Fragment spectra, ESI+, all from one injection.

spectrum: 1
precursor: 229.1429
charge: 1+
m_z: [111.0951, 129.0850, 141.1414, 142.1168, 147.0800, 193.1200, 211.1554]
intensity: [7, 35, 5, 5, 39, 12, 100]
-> Ion formula probably C12H21O4+. A better scan would help confirm this. Some main peaks are unassigned, so the spectrum may be mixed. It comes off at 4.8 min.

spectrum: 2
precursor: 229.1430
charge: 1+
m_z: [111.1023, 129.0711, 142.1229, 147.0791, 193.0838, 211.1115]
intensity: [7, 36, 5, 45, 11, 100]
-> Ion formula probably C12H21O4+. A better scan would help confirm this. Some main peaks are unassigned, so the spectrum may be mixed. It comes off at 4.8 min.

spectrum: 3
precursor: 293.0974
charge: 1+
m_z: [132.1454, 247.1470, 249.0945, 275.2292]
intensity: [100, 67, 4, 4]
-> Ion formula probably C10H17N2O8+. Another ion of the same compound would help confirm this. Some main peaks are unassigned, so the spectrum may be mixed. It comes off at 4.8 min.

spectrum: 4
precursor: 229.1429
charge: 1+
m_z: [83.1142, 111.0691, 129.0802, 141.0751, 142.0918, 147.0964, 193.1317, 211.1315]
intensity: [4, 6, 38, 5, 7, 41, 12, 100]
label: [null, null, null, null, null, null, null, "C12H19O3+ loss of H2O"]
-> Ion formula probably C12H21O4+. A better scan would help confirm this. Estimated probability 0.82. It comes off at 4.8 min.

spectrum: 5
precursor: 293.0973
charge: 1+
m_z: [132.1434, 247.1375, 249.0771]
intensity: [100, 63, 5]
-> Ion formula probably C10H17N2O8+. Another ion of the same compound would help confirm this. Some main peaks are unassigned, so the spectrum may be mixed. It comes off at 4.8 min.

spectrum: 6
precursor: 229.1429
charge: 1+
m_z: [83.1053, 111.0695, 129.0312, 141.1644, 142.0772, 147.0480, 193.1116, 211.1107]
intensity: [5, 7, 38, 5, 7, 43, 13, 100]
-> Ion formula probably C12H21O4+. A better scan would help confirm this. Some main peaks are unassigned, so the spectrum may be mixed. It comes off at 4.8 min.

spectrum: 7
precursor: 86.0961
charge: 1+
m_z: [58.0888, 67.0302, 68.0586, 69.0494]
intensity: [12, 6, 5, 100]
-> Ion formula probably C5H12N+. A better scan would help confirm this. Some main peaks are unassigned, so the spectrum may be mixed. It comes off at 4.9 min.

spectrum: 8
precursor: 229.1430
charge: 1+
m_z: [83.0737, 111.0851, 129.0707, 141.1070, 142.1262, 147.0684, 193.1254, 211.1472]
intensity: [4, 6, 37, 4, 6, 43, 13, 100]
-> Ion formula probably C12H21O4+. A better scan would help confirm this. Some main peaks are unassigned, so the spectrum may be mixed. It comes off at 4.9 min.

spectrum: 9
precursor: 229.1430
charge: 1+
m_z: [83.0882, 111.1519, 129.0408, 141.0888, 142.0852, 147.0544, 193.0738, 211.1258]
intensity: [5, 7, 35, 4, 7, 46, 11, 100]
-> Ion formula probably C12H21O4+. A better scan would help confirm this. Some main peaks are unassigned, so the spectrum may be mixed. It comes off at 4.9 min.

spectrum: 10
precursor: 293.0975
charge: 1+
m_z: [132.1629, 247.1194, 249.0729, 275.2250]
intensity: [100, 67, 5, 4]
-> Ion formula probably C10H17N2O8+. Another ion of the same compound would help confirm this. Some main peaks are unassigned, so the spectrum may be mixed. It comes off at 4.9 min.

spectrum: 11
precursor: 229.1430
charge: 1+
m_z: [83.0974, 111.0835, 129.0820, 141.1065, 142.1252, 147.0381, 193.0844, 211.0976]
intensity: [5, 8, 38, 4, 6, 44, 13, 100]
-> Ion formula probably C12H21O4+. A better scan would help confirm this. Some main peaks are unassigned, so the spectrum may be mixed. It comes off at 4.9 min.

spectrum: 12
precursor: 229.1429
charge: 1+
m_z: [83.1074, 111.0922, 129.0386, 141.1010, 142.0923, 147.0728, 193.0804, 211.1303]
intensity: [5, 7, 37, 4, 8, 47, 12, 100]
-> Ion formula probably C12H21O4+. A better scan would help confirm this. It comes off at 4.9 min.

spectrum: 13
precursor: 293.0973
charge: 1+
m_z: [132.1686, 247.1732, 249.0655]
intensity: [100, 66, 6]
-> Ion formula probably C10H17N2O8+. Another ion of the same compound would help confirm this. Some main peaks are unassigned, so the spectrum may be mixed. It comes off at 4.9 min.

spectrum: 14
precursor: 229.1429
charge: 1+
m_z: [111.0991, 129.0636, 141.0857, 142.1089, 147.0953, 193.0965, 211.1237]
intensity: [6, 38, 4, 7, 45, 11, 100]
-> Ion formula probably C12H21O4+. A better scan would help confirm this. Some main peaks are unassigned, so the spectrum may be mixed. It comes off at 4.9 min.

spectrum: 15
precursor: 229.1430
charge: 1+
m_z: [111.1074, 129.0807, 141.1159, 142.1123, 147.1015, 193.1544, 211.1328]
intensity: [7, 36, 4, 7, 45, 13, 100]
label: [null, null, null, null, "C7H15O3+ loss of C5H6O", null, "C12H19O3+ loss of H2O"]
-> Ion formula probably C12H21O4+. A better scan would help confirm this. Estimated probability 0.85. It comes off at 5.0 min.

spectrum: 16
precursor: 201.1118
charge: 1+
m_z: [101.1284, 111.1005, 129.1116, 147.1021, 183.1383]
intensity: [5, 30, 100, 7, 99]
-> Ion formula probably C10H17O4+. A better scan would help confirm this. It comes off at 5.0 min.

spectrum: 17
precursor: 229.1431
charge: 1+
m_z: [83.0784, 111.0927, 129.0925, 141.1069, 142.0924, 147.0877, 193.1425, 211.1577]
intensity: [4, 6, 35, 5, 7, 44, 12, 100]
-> Ion formula probably C12H21O4+. A better scan would help confirm this. Some main peaks are unassigned, so the spectrum may be mixed. It comes off at 5.0 min.

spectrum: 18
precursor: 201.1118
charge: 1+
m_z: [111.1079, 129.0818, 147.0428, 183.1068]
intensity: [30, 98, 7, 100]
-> Ion formula probably C10H17O4+. A better scan would help confirm this. Some main peaks are unassigned, so the spectrum may be mixed. It comes off at 5.0 min.

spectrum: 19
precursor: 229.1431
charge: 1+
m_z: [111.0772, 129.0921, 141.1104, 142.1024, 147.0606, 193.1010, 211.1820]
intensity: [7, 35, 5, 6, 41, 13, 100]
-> Ion formula C12H21O4+; adduct and structure open. A better scan would help confirm this. Some main peaks are unassigned, so the spectrum may be mixed. It comes off at 5.0 min.

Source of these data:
Organism or sample type: Homo sapiens
Instrument: LTQ Orbitrap Velos (Thermo Scientific)
Study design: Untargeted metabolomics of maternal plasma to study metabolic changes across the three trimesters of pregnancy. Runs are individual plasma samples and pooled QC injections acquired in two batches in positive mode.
Material: maternal plasma
Study: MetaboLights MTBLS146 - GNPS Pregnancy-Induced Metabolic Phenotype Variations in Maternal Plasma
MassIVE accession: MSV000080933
